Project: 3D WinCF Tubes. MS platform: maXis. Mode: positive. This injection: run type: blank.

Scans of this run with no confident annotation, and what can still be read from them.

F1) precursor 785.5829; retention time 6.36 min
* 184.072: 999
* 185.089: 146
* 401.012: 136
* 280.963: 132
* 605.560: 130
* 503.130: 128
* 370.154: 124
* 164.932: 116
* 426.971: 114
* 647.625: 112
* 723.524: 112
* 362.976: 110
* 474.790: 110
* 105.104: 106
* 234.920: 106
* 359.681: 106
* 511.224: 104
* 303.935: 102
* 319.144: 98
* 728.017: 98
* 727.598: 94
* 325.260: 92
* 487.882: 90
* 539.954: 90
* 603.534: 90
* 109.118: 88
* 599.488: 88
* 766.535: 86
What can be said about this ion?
Ion formula probably C44H83NO8P+. What was isolated is the M+1 isotope of that ion.

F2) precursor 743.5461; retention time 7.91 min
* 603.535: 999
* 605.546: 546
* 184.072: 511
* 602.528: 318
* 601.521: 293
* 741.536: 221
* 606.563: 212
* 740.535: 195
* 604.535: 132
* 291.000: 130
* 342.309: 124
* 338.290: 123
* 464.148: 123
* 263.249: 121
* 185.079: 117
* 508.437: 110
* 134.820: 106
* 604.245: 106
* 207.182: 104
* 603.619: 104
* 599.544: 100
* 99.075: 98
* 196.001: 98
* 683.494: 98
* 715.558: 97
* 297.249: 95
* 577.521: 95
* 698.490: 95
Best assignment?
Ion formula probably C41H77NO8P+. What was isolated is the M+1 isotope of that ion. Confidence 0.64.

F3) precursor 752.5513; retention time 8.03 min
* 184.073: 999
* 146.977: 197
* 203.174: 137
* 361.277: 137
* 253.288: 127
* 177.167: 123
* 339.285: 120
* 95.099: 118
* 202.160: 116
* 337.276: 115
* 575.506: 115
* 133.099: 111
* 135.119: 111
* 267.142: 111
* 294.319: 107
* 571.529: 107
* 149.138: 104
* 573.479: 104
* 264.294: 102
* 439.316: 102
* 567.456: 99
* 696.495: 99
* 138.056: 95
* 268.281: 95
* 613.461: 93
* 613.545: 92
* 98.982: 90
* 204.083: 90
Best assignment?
Ion formula probably C43H79NO7P+.
Fragment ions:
696.495: C39H71NO7P+ (loss of C4H8)
613.461: C35H66O6P+
439.316: C22H48O6P+
339.285: C21H39O3+
253.288: C18H37+
202.160: C14H20N+
133.099: C10H13+

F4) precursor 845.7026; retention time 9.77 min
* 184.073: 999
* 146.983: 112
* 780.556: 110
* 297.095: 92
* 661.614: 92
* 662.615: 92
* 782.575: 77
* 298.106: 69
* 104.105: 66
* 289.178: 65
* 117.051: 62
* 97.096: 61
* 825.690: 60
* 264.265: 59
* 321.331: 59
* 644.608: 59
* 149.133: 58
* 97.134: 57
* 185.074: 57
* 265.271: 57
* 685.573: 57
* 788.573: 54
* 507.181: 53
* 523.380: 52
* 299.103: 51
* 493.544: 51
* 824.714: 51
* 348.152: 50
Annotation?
Tentatively the lipid PC O-40:2 (C48H94NO7P, [M+NH4]+). This scan alone may not settle the call. Confidence 0.56.
Fragment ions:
662.615: C39H85NO4P+
661.614: C43H81O4+
644.608: C39H83NO3P+
493.544: C33H69N2+
289.178: C18H25O3+
149.133: C11H17+
